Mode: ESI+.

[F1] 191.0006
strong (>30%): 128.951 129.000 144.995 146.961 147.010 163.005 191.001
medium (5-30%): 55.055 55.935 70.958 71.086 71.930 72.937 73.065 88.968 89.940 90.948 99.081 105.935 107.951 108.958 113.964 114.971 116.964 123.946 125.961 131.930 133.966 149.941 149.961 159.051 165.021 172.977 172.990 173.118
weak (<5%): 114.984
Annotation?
Reads as inorganic or metal-containing ion. Estimated probability 0.80. Elutes at 0.9 min.

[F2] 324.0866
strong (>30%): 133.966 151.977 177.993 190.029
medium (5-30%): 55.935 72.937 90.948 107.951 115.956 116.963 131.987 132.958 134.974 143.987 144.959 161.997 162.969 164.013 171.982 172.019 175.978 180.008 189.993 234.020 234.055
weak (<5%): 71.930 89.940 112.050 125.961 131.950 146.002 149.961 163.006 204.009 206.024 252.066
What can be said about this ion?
Probably not a sample metabolite as such: iron adduct ion, FeC11H24O7+. Estimated probability 0.86. Elutes at 0.9 min.

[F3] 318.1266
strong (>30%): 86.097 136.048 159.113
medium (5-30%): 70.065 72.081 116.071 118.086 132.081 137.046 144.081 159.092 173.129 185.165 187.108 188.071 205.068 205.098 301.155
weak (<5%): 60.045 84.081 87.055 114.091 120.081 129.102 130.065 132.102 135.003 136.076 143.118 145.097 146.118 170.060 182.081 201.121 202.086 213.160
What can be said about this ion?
Fragments with one fitting formula: 159.113 C7H15N2O2+, 159.092 C10H11N2+, 144.081 C10H10N+, 132.081 C9H10N+, 118.086 C5H12NO2+, 116.071 C5H10NO2+, 86.097 C5H12N+, 72.081 C4H10N+, 70.065 C4H8N+. Commonly read as 159.092 (tryptophan immonium), 86.097 (leucine or isoleucine immonium), though other structures fit. Elutes at 0.6 min.

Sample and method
MS platform: Q Exactive
Study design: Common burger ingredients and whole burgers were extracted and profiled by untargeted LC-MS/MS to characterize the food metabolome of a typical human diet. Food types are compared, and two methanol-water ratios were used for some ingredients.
Material: Burger
Method: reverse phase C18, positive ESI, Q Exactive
Extract: methanol-water 1:1
Study: Burger ingredients common human diet
Accession: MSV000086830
